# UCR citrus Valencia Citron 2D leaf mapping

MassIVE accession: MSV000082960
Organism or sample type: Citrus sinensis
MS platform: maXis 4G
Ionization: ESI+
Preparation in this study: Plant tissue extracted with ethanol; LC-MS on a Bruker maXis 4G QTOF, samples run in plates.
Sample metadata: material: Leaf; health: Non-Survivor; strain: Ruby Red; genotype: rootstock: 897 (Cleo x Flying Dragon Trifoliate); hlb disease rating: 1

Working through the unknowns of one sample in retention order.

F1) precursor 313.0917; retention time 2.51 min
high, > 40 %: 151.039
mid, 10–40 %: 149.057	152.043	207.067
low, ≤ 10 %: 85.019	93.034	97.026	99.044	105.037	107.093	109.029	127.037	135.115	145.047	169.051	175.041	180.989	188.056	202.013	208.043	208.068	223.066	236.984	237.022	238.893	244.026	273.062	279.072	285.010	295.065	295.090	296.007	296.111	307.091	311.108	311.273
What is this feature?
Ion formula probably C14H17O8+. A better scan would help confirm this.

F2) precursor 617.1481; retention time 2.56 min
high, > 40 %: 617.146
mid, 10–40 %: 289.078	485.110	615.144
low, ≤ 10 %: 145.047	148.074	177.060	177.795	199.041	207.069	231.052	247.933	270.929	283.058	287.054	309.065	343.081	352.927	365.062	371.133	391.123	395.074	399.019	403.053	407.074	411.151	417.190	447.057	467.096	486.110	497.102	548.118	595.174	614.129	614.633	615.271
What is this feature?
Peaks explained: 467.096 C24H19O10+, 365.062 C18H14NaO7+, 343.081 C18H15O7+. Ion formula probably C27H30NaO15+.

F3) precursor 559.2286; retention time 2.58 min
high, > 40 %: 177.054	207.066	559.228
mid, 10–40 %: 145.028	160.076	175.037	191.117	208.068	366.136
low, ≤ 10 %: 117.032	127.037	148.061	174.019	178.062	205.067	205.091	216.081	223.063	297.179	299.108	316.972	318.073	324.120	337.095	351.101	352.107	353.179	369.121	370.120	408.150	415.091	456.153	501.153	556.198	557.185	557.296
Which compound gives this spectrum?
C28H35N2O10+; most likely C28H34N2O10 as [M+H]+. No structure assigned. A better scan would help confirm this.
Candidates for C28H34N2O10 [M+H]+, with the chance of each: CNCCc1c[nH]c2ccc(OC3OC(COC(=O)C=Cc4cc(OC)c(O)c(OC)c4)C(O)C(O)C3O)cc12 (in silico): 0.12 | none of these: 0.88

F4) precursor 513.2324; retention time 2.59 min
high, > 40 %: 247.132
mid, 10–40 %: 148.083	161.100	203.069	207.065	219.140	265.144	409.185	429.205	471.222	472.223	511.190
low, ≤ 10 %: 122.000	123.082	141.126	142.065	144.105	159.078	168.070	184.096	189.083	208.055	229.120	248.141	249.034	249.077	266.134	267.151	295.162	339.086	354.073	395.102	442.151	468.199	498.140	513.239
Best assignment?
Assigned ions: 409.185 C21H29O8+, 247.132 C15H19O3+, 207.065 C11H11O4+. Ion formula probably C25H37O11+.

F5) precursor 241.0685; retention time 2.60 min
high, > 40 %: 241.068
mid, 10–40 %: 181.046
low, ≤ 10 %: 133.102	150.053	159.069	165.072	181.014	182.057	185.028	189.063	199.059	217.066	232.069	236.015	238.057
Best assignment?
[M+Na]+ of C9H14O6, probably triacetin, CC(=O)OCC(COC(C)=O)OC(C)=O. Likely class: Glycerolipids. A better scan would help confirm this.
Candidates for C9H14O6 [M+Na]+, with the chance of each: triacetin, CC(=O)OCC(COC(C)=O)OC(C)=O: 0.84 | none of these: 0.16

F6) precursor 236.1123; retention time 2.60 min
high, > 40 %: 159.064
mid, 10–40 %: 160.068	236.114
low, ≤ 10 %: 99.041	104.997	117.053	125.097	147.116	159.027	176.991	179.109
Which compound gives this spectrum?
[M+NH4]+ of C9H14O6, probably triacetin, CC(=O)OCC(COC(C)=O)OC(C)=O.
Candidates for C9H14O6 [M+NH4]+, with the chance of each: triacetin, CC(=O)OCC(COC(C)=O)OC(C)=O: 0.88 | none of these: 0.12

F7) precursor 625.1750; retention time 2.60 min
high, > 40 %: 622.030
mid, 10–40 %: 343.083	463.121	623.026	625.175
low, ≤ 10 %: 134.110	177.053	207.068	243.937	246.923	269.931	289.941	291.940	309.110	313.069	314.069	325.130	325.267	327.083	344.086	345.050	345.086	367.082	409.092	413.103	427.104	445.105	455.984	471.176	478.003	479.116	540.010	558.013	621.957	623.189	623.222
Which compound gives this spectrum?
Ion formula C28H33O16+; adduct and structure open. A better scan would help confirm this. Some main peaks are unassigned, so the spectrum may be mixed.

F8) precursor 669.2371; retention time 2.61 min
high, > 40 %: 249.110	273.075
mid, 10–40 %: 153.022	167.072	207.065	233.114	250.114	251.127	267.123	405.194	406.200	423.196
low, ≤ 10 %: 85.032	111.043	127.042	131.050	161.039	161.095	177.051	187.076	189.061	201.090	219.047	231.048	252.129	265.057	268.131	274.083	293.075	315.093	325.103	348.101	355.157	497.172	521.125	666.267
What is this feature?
Ion formula probably C31H41O16+. A better scan would help confirm this.

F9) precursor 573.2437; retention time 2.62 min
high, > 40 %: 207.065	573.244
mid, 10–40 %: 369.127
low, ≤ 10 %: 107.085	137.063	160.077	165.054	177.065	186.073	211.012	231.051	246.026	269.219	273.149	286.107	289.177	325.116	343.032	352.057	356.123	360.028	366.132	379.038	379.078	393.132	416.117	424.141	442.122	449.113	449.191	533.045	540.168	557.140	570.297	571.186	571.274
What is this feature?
Ion formula probably C29H37N2O10+. A better scan would help confirm this.

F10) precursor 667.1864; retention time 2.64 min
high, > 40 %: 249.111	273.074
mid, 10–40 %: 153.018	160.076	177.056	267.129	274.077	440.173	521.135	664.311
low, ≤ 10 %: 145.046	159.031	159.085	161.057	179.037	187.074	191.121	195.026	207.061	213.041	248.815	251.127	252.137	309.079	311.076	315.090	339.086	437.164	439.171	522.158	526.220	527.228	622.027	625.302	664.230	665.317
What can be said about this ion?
Ion formula C30H35O17+; adduct and structure open. A better scan would help confirm this.

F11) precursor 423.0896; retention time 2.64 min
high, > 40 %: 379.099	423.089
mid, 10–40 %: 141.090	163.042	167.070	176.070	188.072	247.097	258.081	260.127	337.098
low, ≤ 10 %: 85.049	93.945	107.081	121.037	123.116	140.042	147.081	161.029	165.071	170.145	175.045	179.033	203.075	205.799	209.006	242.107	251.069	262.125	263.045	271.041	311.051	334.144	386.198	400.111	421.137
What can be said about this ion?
Ion formula probably C17H20NaO11+. A better scan would help confirm this.

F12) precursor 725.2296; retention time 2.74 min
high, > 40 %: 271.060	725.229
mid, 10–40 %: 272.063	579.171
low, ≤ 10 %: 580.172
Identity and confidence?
Main product ions: 579.171 C27H31O14+, 271.060 C15H11O5+. [M+H]+ of C33H40O18; probably Ligustroflavone, CC1OC(OCC2OC(Oc3cc(O)c4c(=O)cc(-c5ccc(O)cc5)oc4c3)C(OC3OC(C)C(O)C(O)C3O)C(O)C2O)C(O)C(O)C1O or a near isomer.
Candidates for C33H40O18 [M+H]+, with the chance of each: Ligustroflavone, CC1OC(OCC2OC(Oc3cc(O)c4c(=O)cc(-c5ccc(O)cc5)oc4c3)C(OC3OC(C)C(O)C(O)C3O)C(O)C2O)C(O)C(O)C1O: 0.19 | none of these: 0.81

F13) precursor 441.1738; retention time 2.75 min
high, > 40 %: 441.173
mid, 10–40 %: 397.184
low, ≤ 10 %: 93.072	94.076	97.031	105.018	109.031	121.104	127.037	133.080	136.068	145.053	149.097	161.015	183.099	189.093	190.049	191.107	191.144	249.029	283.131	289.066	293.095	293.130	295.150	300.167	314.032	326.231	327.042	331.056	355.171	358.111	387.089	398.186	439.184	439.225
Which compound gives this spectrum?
Ion formula probably C19H30NaO10+. A better scan would help confirm this.

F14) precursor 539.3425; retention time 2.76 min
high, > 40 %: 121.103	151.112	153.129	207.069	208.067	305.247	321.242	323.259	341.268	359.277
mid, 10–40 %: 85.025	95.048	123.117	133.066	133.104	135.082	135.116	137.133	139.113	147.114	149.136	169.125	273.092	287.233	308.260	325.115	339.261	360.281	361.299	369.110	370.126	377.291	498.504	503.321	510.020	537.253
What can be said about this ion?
Losses from the precursor: 2 H2O to 503.321. Small ions: 151.112 C10H15O+, 137.133 C10H17+.

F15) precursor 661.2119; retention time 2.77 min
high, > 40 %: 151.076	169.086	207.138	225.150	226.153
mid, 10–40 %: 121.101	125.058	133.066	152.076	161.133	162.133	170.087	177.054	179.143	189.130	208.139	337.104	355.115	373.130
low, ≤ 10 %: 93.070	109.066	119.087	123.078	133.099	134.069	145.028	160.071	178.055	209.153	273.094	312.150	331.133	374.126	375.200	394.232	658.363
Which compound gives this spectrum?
C30H38NaO15+; most likely C30H38O15 as [M+Na]+. No structure assigned. A better scan would help confirm this.

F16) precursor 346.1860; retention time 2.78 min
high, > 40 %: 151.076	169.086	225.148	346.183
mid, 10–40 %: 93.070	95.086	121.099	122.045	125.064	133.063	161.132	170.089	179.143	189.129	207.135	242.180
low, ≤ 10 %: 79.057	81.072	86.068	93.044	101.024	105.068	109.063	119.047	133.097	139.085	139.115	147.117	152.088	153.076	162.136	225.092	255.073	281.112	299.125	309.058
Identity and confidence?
Peaks explained: 169.086 C9H13O3+, 151.076 C9H11O2+. Ion formula probably C16H28NO7+.
